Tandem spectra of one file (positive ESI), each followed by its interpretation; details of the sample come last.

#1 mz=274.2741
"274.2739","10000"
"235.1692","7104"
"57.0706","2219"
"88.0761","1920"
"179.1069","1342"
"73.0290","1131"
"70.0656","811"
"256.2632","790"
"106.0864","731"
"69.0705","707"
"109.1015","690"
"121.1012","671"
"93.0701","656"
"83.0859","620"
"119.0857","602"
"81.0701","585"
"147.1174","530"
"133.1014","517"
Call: Composition C16H36NO2+; not identified further. This scan alone may not settle the call. RT = 559 s

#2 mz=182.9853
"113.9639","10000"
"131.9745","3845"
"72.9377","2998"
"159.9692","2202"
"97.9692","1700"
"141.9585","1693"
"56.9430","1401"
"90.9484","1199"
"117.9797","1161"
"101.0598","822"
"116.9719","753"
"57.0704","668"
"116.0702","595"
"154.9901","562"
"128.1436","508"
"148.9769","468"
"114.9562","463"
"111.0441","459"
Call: Likely inorganic or metal-containing ion. Confidence 0.80. RT = 559 s

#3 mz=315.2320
"185.1325","10000" C14H17+ loss of C7H14O2
"149.0962","3574" C10H13O+ loss of C11H18O
"187.1114","2308" C13H15O+ loss of C8H16O
"186.1359","1766"
"105.0700","1602" C8H9+
"159.1159","1331"
"173.1322","1326" C13H17+ loss of C8H14O2
"109.1011","1225" C8H13+
"271.2043","1156"
"133.1007","1129" C10H13+ loss of C11H18O2
"269.1893","1118"
"74.0967","1017"
"147.0803","950" C10H11O+ loss of C11H20O
"95.0857","850" C7H11+
"299.1983","827"
"107.0852","784" C8H11+
"227.1429","725" C16H19O+ loss of C5H12O
"189.1276","720" C13H17O+ loss of C8H14O
Call: Ion C21H31O2+, likely [M+H]+ of C21H30O2; structure open. Class: Prenol lipids. Confidence 0.76. RT = 560 s.
Chance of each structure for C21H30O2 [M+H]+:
Methyl dehydroabietate, COC(=O)C1(C)CCCC2(C)c3ccc(C(C)C)cc3CCC12: 0.23
Cc1cc2c(cc1C(C)C)CCC1C(C)(C(=O)O)CCCC21C: 0.03
other: 0.74

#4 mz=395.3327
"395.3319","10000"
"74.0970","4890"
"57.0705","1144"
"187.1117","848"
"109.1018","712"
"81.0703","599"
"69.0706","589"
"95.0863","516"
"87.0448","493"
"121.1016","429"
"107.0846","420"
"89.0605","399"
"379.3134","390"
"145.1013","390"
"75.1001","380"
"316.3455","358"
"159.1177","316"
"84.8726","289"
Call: Fragments with one fitting formula: 145.1013 C11H13+, 121.1016 C9H13+, 109.1018 C8H13+, 81.0703 C6H9+, 74.0970 C4H12N+. No confident formula. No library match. RT = 560 s

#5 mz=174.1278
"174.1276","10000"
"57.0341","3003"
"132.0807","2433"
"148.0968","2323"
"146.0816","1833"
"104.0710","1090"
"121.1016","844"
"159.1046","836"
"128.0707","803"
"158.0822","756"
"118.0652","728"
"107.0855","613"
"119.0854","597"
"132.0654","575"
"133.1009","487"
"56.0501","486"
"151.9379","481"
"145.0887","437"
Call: Ion formula probably C12H16N+. RT = 561 s

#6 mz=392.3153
"74.0971","10000" C4H12N+
"392.3133","2267" C24H42NO3+ (precursor)
"57.0706","1442" C4H9+
"227.1998","564"
"89.0600","496"
Call: Ion formula probably C24H42NO3+. Confidence 0.58. RT = 566 s

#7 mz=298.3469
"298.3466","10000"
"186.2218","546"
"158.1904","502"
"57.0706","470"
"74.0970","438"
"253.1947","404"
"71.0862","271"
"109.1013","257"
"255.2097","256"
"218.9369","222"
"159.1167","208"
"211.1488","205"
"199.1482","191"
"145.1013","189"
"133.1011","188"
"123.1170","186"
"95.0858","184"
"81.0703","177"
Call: Composition C20H44N+; not identified further. RT = 566 s

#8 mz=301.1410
"301.1410","10000" C16H22NaO4+ (precursor)
"95.0861","3127" C7H11+
"80.0501","3074"
"218.0719","2930"
"109.1015","2737" C8H13+ loss of C8H9NaO4
"81.0705","2664" C6H9+
"255.2099","2573"
"121.1015","2473" C9H13+ loss of C7H9NaO4
"91.0543","2378" C7H7+
"123.1170","2318" C9H15+ loss of C7H7NaO4
"133.1011","2296" C10H13+ loss of C6H9NaO4
"107.0857","2240" C8H11+ loss of C8H11NaO4
"57.0707","2239" C4H9+
"147.1173","2231" C11H15+ loss of C5H7NaO4
"165.9782","2195"
"93.0703","2032" C7H9+
"149.0960","1813" C10H13O+ loss of C6H9NaO3
"145.1008","1691" C11H13+ loss of C5H9NaO4
Call: Ion C16H22NaO4+, likely [M+Na]+ of C16H22O4; structure open. Confidence 0.75. RT = 567 s

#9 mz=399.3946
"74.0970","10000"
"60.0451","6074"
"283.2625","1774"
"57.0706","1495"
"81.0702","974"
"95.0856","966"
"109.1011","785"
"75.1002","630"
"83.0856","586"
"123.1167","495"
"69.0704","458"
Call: Fragments with one fitting formula: 109.1011 C8H13+, 95.0856 C7H11+, 83.0856 C6H11+, 81.0702 C6H9+, 74.0970 C4H12N+. No confident formula. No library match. RT = 568 s

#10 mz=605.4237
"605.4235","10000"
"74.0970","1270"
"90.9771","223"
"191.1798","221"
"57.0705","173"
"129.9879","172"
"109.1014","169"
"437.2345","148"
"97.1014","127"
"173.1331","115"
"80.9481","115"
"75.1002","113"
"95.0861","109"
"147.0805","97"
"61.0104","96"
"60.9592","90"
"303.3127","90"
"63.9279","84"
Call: Composition C30H62NaO10+; not identified further. Another ion of the same compound would help confirm this. RT = 569 s

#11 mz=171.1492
"89.0714","10000" C3H9N2O+ loss of C6H10
"72.0450","8687" C3H6NO+ loss of C6H13N
"171.1492","8057" C9H19N2O+ (precursor)
"57.0342","4275" C3H5O+ loss of C6H14N2
"132.0808","3291"
"146.0811","2920"
"83.0861","2598" C6H11+ loss of C3H8N2O
"131.0856","2449"
"150.0145","1544"
"149.9404","1511"
"55.0548","1225" C4H7+ loss of C5H12N2O
"118.0654","1098"
"131.9296","969"
"159.1041","881"
"122.0187","759"
"105.0548","632"
"145.0883","629"
"100.1124","568" C6H14N+ loss of C3H5NO
Call: Ion C9H19N2O+, likely [M+H]+ of C9H18N2O; structure open. Confidence 0.73. RT = 569 s

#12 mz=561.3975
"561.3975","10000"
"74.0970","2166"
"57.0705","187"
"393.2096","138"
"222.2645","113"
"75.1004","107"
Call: Ion formula probably C28H58NaO9+. Another ion of the same compound would help confirm this. RT = 570 s

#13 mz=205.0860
"149.0233","10000" C8H5O3+ loss of C4H8
"57.0705","1764" C4H9+ loss of C8H4O3
"113.9639","1318"
"121.1016","1006" C9H13+ loss of C3O3
"115.9646","906"
"116.0527","779"
"149.1322","760"
"150.0267","699"
"93.0699","588" C7H9+ loss of C5H4O3
"123.0805","581" C8H11O+ loss of C4H2O2
"135.1165","571"
"95.0856","563"
"81.0702","549" C6H9+ loss of C6H4O3
"131.9743","549"
"109.1011","529"
"80.9482","515"
"121.0283","466" C7H5O2+ loss of C5H8O
"107.0857","428" C8H11+ loss of C4H2O3
Call: [M+H-H2O]+ of C12H14O4; best candidate, uncertain: Monobutyl phthalate, CCCCOC(=O)c1ccccc1C(=O)O. Class: Benzene and substituted derivatives. Confidence 0.54. RT = 570 s.
Chance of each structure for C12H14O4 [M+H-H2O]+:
Monobutyl phthalate, CCCCOC(=O)c1ccccc1C(=O)O: 0.54
other: 0.46

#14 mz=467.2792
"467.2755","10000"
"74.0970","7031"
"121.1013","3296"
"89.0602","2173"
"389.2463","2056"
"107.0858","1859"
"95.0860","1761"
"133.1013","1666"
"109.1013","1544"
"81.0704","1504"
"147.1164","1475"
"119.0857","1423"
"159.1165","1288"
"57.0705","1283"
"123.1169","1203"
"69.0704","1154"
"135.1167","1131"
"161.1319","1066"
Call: Fragments with one fitting formula: 135.1167 C10H15+, 133.1013 C10H13+, 123.1169 C9H15+, 121.1013 C9H13+, 119.0857 C9H11+, 109.1013 C8H13+, 107.0858 C8H11+, 95.0860 C7H11+, 89.0602 C4H9O2+, 81.0704 C6H9+, 74.0970 C4H12N+, 69.0704 C5H9+. No confident formula. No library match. RT = 570 s

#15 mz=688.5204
"89.0601","10000" C4H9O2+
"133.0859","3147" C6H13O3+
"57.0705","2795" C4H9+
"71.0861","2554" C5H11+
"85.1016","1400" C6H13+
"177.1119","951" C8H17O4+
"87.0445","946" C4H7O2+
"74.0970","939"
"73.0654","897" C4H9O+
"117.0911","477" C6H13O2+
Call: Tentatively CCCCCCCCCCCCOCCOCCOCCOCCOCCOCCOCCOCCOCCOCCOCCO or a related isomer (C34H70O12, [M+NH4]+). Class: Organooxygen compounds. Confidence 0.57. RT = 571 s.
Chance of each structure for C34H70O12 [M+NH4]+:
CCCCCCCCCCCCOCCOCCOCCOCCOCCOCCOCCOCCOCCOCCOCCO: 0.57
other: 0.43

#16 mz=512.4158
"89.0602","10000" C4H9O2+
"133.0859","5181" C6H13O3+
"177.1121","1075" C8H17O4+
"327.2011","589"
"74.0970","512"
"90.0635","506"
Call: Tentatively Dodecylheptaglycol, CCCCCCCCCCCCOCCOCCOCCOCCOCCOCCOCCO or a related isomer (C26H54O8, [M+NH4]+). Confidence 0.56. RT = 571 s.
Chance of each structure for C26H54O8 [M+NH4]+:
Dodecylheptaglycol, CCCCCCCCCCCCOCCOCCOCCOCCOCCOCCOCCO: 0.56
other: 0.44

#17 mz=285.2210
"285.2211","10000" C20H29O+ (precursor)
"215.1066","7412"
"95.0859","4790" C7H11+ loss of C13H18O
"81.0704","3491" C6H9+
"83.0861","3054" C6H11+
"109.1014","2788" C8H13+ loss of C12H16O
"69.0705","2432" C5H9+
"159.1169","2212" C12H15+ loss of C8H14O
"133.1012","2191" C10H13+ loss of C10H16O
"149.0962","2155" C10H13O+ loss of C10H16
"55.0549","2134" C4H7+
"107.0858","2047" C8H11+ loss of C12H18O
"267.2101","1708"
"123.1169","1611" C9H15+ loss of C11H14O
"171.1166","1505" C13H15+ loss of C7H14O
"173.1324","1481" C13H17+ loss of C7H12O
"229.1591","1399" C16H21O+ loss of C4H8
"157.1011","1379" C12H13+ loss of C8H16O
Call: Composition C20H29O+; not identified further. Confidence 0.99. RT = 572 s

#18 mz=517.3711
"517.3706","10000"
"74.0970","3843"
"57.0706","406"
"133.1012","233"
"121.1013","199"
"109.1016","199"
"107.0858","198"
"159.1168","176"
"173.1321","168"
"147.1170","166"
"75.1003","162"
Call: Composition C26H54NaO8+; not identified further. Another ion of the same compound would help confirm this. RT = 572 s

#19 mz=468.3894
"89.0602","10000"
"453.3722","6855"
"133.0860","4370"
"109.1015","2737" C8H13+
"95.0859","2100" C7H11+
"177.1120","1119"
"283.1748","1043" C12H27O7+ loss of C12H27N
"135.1169","900" C10H15+
"123.1170","873" C9H15+
"121.1013","807" C9H13+
"189.1637","751" C14H21+
"371.2939","748"
"137.1325","710" C10H17+
"74.0970","694"
"81.0704","641" C6H9+
"107.0858","576" C8H11+
"139.1118","569" C9H15O+
"163.1482","510" C12H19+
Call: Ion C24H54NO7+, likely [M+NH4]+ of C24H50O7; structure open. This scan alone may not settle the call. Confidence 0.72. RT = 572 s.
Chance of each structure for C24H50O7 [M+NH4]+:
Hexaethylene glycol monododecyl ether, CCCCCCCCCCCCOCCOCCOCCOCCOCCOCCO: 0.37
other: 0.63

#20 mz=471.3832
"453.3722","10000"
"109.1015","5474" C8H13+
"95.0859","4255" C7H11+
"454.3759","3826"
"135.1168","1855" C10H15+
"123.1170","1583" C9H15+
"121.1013","1458" C9H13+
"81.0704","1406" C6H9+
"189.1638","1368" C14H21+
"137.1325","1345" C10H17+
"371.2942","1239"
"133.1012","1148" C10H13+
"107.0859","1126" C8H11+
"139.1117","1124" C9H15O+
"163.1481","883" C12H19+
"161.1324","794" C12H17+
"74.0970","767"
"147.1167","745" C11H15+
Call: Composition C31H51O3+; not identified further. Confidence 1.00. RT = 572 s

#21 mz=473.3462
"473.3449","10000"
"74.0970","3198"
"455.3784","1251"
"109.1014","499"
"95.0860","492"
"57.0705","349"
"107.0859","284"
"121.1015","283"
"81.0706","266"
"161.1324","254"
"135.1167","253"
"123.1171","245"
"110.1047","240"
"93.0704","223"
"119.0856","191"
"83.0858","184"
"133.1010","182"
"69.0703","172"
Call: Ion formula probably C24H50NaO7+. Another ion of the same compound would help confirm this. RT = 574 s

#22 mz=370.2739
"370.2742","10000" C24H36NO2+ (precursor)
"230.1540","6953" C15H20NO+ loss of C9H16O
"244.1696","6035" C16H22NO+ loss of C8H14O
"352.2634","3740" C24H34NO+ loss of H2O
"258.1850","2598" C17H24NO+ loss of C7H12O
"157.1013","2069" C12H13+
"286.2165","1953" C19H28NO+ loss of C5H8O
"74.0970","1476" C4H12N+
"231.1574","1351"
"109.1015","1315" C8H13+
"171.0804","1315" C12H11O+ loss of C12H25NO
"95.0860","1220" C7H11+
"256.1696","1146" C17H22NO+ loss of C7H14O
"353.2670","1135"
"245.1730","1070"
"133.1012","936" C10H13+
"81.0705","893" C6H9+
"187.1481","826" C14H19+ loss of C10H17NO2
Call: Composition C24H36NO2+; not identified further. This scan alone may not settle the call. Confidence 0.96. RT = 574 s

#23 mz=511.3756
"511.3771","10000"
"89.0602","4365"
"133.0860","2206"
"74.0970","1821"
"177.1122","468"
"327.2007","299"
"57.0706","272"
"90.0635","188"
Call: Fragments with one fitting formula: 133.0860 C6H13O3+, 89.0602 C4H9O2+, 74.0970 C4H12N+. Formula candidates: C28H51N2O6+, score 0.15. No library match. RT = 574 s

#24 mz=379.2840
"74.0970","10000"
"89.0602","8013"
"113.0964","4653" C7H13O+
"195.1226","3552"
"133.0863","3159"
"301.2525","3098" C21H33O+ loss of C2H6O3
"121.1014","2864" C9H13+
"141.0910","2335" C8H13O2+
"215.1794","2202" C16H23+ loss of C7H16O4
"57.0706","1802" C4H9+
"173.1326","1543" C13H17+
"95.0859","1473" C7H11+
"159.1169","1382" C12H15+
"60.0451","1379"
"241.1950","1235"
"119.0857","1117" C9H11+
"75.1003","1095"
"109.1015","1092" C8H13+
Call: Ion C23H39O4+, likely [M+H]+ of C23H38O4; structure open. Confidence 0.92. RT = 576 s

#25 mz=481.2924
"481.2914","10000" C28H42NaO5+ (precursor)
"191.1041","3918" C10H16NaO2+
"192.1076","434"
"74.0970","178"
Call: Ion C28H42NaO5+, likely [M+Na]+ of C28H42O5; structure open. Confidence 0.86. RT = 576 s

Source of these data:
Source given for the study: environmental samples
MS platform: Q Exactive HF
Preparation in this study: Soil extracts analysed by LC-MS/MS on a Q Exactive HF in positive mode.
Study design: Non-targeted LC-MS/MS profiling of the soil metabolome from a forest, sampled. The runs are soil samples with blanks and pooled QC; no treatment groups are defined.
Sample: setting: forest; method: positive mode LC-MS/MS, Q Exactive HF; material: forest soil
Project: Tuebingen Forest Soil Meta-Metabolome
Accession: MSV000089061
